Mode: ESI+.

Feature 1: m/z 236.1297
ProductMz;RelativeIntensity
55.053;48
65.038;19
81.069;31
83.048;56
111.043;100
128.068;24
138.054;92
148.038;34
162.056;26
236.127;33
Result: C13H18NO3+; most likely C13H17NO3 as [M+H]+. No structure assigned. (p = 0.82). Retention time: 5.1 min.
Fragment ions: 236.127 precursor; 148.038 C8H6NO2+ loss of C5H12O; 138.054 C7H8NO2+ loss of C6H10O; 111.043 C6H7O2+ loss of C7H11NO; 83.048 C5H7O+ loss of C8H11NO2; 81.069 C6H9+ loss of C7H9NO3; 65.038 C5H5+ loss of C8H13NO3; 55.053 C4H7+ loss of C9H11NO3

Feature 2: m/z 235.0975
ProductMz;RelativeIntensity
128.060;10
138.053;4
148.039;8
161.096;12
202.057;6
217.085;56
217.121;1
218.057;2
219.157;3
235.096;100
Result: Best ion formula, uncertain: C13H15O4+. (p = 0.55). Retention time: 5.1 min.
Fragment ions: 235.096 precursor; 217.085 C13H13O3+ loss of H2O; 128.060 C10H8+•

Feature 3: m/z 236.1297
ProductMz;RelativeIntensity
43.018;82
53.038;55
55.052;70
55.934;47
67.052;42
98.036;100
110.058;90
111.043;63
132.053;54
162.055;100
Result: Best ion formula, uncertain: C13H18NO3+. (p = 0.55). Retention time: 5.1 min.
Fragment ions: 111.043 C6H7O2+ loss of C7H11NO; 110.058 C6H8NO+ loss of C7H10O2; 53.038 C4H5+ loss of C9H13NO3; 43.018 C2H3O+ loss of C11H15NO2

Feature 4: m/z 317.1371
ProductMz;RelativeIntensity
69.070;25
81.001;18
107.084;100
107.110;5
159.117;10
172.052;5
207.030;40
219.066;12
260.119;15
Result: Best ion formula, uncertain: C16H22NaO5+. This scan alone may not settle the call. Retention time: 5.1 min.

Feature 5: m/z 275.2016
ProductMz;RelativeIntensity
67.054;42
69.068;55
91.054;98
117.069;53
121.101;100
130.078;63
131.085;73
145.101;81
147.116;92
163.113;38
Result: Ion formula C18H27O2+; adduct and structure open. (p = 0.96). Retention time: 5.1 min.
Fragment ions: 147.116 C11H15+ loss of C7H12O2; 145.101 C11H13+ loss of C7H14O2; 131.085 C10H11+ loss of C8H16O2; 117.069 C9H9+ loss of C9H18O2; 91.054 C7H7+ loss of C11H20O2; 67.054 C5H7+

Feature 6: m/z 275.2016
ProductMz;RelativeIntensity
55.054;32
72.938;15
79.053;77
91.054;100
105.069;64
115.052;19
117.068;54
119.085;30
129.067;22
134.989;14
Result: C18H27O2+; most likely C18H26O2 as [M+H]+. No structure assigned. (p = 0.80). Retention time: 5.1 min.
Candidates for C18H26O2 [M+H]+, with the chance of each: Nandrolone, CC12CCC3C4CCC(=O)C=C4CCC3C1CCC2O (23%); not listed (77%)
Fragment ions: 119.085 C9H11+ loss of C9H16O2; 105.069 C8H9+ loss of C10H18O2; 91.054 C7H7+ loss of C11H20O2; 79.053 C6H7+ loss of C12H20O2; 55.054 C4H7+

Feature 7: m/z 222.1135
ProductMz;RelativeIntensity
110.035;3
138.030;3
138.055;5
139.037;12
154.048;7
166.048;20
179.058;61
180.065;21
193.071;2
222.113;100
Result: Neutral losses: C3H6 to 180.065, C4H8 to 166.048, C5H8 to 154.048. Fragments with one fitting formula: 138.055 C7H8NO2+. Retention time: 5.1 min.

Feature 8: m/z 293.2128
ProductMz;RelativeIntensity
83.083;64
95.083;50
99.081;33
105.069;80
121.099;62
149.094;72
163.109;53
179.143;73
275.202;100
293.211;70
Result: C18H29O3+; most likely C18H28O3 as [M+H]+. No structure assigned. Retention time: 5.2 min.

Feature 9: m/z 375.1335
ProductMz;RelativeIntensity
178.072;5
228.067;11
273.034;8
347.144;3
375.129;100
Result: Best ion formula, uncertain: C20H20N2NaO4+. Retention time: 5.2 min.

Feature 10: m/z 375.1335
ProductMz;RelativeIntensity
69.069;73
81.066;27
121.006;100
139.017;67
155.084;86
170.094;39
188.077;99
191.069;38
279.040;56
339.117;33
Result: Fragments with one fitting formula: 170.094 C12H12N+, 155.084 C12H11+, 69.069 C5H9+. Candidate ion formulas, none certain: C15H24N2O7P+ (score 0.26, explains 88%). Retention time: 5.2 min.

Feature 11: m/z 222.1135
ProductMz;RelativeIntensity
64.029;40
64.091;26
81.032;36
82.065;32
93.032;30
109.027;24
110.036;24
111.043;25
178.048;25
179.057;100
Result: Best ion formula, uncertain: C12H16NO3+. (p = 0.84). Retention time: 5.2 min.
Fragment ions: 179.057 C9H9NO3+•; 178.048 C9H8NO3+ loss of C3H8; 111.043 C6H7O2+ loss of C6H9NO; 110.036 C6H6O2+•; 109.027 C6H5O2+ loss of C6H11NO; 93.032 C6H5O+ loss of C6H11NO2; 82.065 C5H8N+ loss of C7H8O3; 81.032 C5H5O+ loss of C7H11NO2

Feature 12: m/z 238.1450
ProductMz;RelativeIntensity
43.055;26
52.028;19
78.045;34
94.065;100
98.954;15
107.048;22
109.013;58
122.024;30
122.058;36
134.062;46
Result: Best ion formula, uncertain: C13H20NO3+. (p = 0.73). Retention time: 5.2 min.
Fragment ions: 122.024 C6H4NO2+ loss of C7H16O; 107.048 C7H7O+ loss of C6H13NO2; 94.065 C6H8N+ loss of C7H12O3; 78.045 C6H6+•; 43.055 C3H7+ loss of C10H13NO3

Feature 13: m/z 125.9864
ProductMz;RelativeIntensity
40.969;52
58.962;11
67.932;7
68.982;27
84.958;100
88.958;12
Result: Reads as inorganic or metal-containing ion. (p = 0.80). Retention time: 5.2 min.

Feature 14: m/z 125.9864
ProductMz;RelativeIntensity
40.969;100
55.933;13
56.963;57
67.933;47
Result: Reads as inorganic or metal-containing ion. (p = 0.65). Retention time: 5.2 min.

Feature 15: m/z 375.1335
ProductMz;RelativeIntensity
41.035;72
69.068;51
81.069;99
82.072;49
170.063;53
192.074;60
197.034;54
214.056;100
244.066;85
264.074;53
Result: Best ion formula, uncertain: C20H20N2NaO4+. Another ion of the same compound would help confirm this. Some main peaks are unassigned, so the spectrum may be mixed. Retention time: 5.2 min.

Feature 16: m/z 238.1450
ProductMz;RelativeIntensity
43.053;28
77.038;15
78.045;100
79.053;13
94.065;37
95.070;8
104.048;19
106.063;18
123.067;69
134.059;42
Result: C13H20NO3+; most likely C13H19NO3 as [M+H]+. No structure assigned. (p = 0.82). Retention time: 5.2 min.
Fragment ions: 134.059 C8H8NO+ loss of C5H12O2; 123.067 C7H9NO+•; 104.048 C7H6N+ loss of C6H14O3; 94.065 C6H8N+ loss of C7H12O3; 79.053 C6H7+ loss of C7H13NO3; 78.045 C6H6+•; 77.038 C6H5+ loss of C7H15NO3; 43.053 C3H7+ loss of C10H13NO3

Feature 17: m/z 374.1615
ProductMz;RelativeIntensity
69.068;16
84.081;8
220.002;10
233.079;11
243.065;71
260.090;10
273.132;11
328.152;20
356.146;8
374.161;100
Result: Neutral losses: H2O to 356.146, CH2O2 to 328.152. Fragments with one fitting formula: 84.081 C5H10N+. Retention time: 5.2 min.

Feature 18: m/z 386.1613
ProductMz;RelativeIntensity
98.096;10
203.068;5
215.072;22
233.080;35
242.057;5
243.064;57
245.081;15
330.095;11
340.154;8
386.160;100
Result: Neutral losses: C4H8 to 330.095. Fragments with one fitting formula: 98.096 C6H12N+. Retention time: 5.3 min.

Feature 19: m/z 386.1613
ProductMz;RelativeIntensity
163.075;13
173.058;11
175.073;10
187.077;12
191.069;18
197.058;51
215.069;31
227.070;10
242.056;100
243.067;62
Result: Best ion formula, uncertain: C21H24NO6+. (p = 0.82). Retention time: 5.3 min.
Fragment ions: 242.056 C14H10O4+•; 215.069 C13H11O3+ loss of C8H13NO3; 197.058 C13H9O2+ loss of C8H15NO4; 191.069 C11H11O3+ loss of C10H13NO3; 173.058 C11H9O2+; 163.075 C10H11O2+

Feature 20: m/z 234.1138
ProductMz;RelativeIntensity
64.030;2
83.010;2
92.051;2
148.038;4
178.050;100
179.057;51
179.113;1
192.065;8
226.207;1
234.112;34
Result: Ion formula C13H16NO3+; adduct and structure open. This scan alone may not settle the call. Retention time: 5.3 min.

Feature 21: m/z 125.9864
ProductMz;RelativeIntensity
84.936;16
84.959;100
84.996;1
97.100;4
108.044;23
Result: Reads as inorganic or metal-containing ion. (p = 0.65). Retention time: 5.3 min.

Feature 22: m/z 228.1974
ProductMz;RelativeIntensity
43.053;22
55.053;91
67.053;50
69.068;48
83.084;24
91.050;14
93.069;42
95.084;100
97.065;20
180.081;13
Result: Ion formula C13H26NO2+; adduct and structure open. This scan alone may not settle the call. Retention time: 5.3 min.

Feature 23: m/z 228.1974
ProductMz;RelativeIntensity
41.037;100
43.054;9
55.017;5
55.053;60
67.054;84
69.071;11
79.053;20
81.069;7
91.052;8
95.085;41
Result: Ion formula C13H26NO2+; adduct and structure open. Retention time: 5.3 min.

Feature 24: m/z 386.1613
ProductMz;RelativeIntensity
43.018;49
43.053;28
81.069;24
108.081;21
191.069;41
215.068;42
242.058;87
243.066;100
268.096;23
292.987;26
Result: Best ion formula, uncertain: C21H24NO6+. This scan alone may not settle the call. Retention time: 5.3 min.

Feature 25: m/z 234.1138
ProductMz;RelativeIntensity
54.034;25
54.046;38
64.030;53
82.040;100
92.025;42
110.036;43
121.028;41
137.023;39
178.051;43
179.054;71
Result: Best ion formula, uncertain: C13H16NO3+. (p = 0.81). Retention time: 5.4 min.
Fragment ions: 137.023 C7H5O3+ loss of C6H11N; 121.028 C7H5O2+ loss of C6H11NO; 110.036 C6H6O2+•; 92.025 C6H4O+•; 64.030 C5H4+•; 54.034 C3H4N+ loss of C10H12O3

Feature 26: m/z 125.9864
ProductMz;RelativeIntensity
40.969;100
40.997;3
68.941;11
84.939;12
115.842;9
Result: Reads as inorganic or metal-containing ion. (p = 0.65). Retention time: 5.4 min.

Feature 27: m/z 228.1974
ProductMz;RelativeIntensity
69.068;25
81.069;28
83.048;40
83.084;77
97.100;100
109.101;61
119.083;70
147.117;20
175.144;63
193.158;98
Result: Ion formula C13H26NO2+; adduct and structure open. Class: Fatty Acyls. This scan alone may not settle the call. (p = 0.98). Retention time: 5.4 min.
Fragment ions: 193.158 C13H21O+ loss of H2O + NH3; 109.101 C8H13+ loss of C5H13NO2; 97.100 C7H13+ loss of C6H13NO2; 83.048 C5H7O+ loss of C8H19NO; 81.069 C6H9+ loss of C7H17NO2

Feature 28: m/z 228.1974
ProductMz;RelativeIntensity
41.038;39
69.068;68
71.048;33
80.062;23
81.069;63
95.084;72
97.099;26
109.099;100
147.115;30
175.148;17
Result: C13H26NO2+; most likely C13H22O2 as [M+NH4]+. No structure assigned. (p = 0.82). Retention time: 5.4 min.
Candidates for C13H22O2 [M+NH4]+, with the chance of each: 1,5-Dimethyl-1-vinylhex-4-enyl propionate, C=CC(C)(CCC=C(C)C)OC(=O)CC (14%); 2-(2,2-dimethyl-6-methylidenecyclohexyl)ethyl acetate, C=C1CCCC(C)(C)C1CCOC(C)=O (4%); not listed (82%)
Fragment ions: 175.148 C13H19+ loss of 2 H2O + NH3; 147.115 C11H15+ loss of C2H11NO2; 109.099 C8H13+ loss of C5H13NO2; 95.084 C7H11+ loss of C6H15NO2; 81.069 C6H9+ loss of C7H17NO2; 41.038 C3H5+ loss of C10H21NO2

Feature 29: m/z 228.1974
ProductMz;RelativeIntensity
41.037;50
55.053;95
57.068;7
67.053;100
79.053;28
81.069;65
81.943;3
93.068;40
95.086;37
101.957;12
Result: Ion formula C13H26NO2+; adduct and structure open. This scan alone may not settle the call. (p = 0.97). Retention time: 5.4 min.
Fragment ions: 93.068 C7H9+ loss of C6H17NO2; 81.069 C6H9+ loss of C7H17NO2; 79.053 C6H7+ loss of C7H19NO2; 67.053 C5H7+ loss of C8H19NO2; 55.053 C4H7+ loss of C9H19NO2

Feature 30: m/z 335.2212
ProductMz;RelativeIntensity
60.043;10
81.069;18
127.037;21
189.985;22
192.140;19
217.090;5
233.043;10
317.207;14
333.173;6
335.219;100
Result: Best ion formula, uncertain: C18H32NaO4+. This scan alone may not settle the call. Retention time: 5.4 min.

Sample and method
Source: Aspergillus christenseniae
MS platform: 6545 Q-TOF LC/MS
Setting: agar plate screening
Strain: IBT 22043
Medium: malt extract autolysate agar (Oxoid)
Project: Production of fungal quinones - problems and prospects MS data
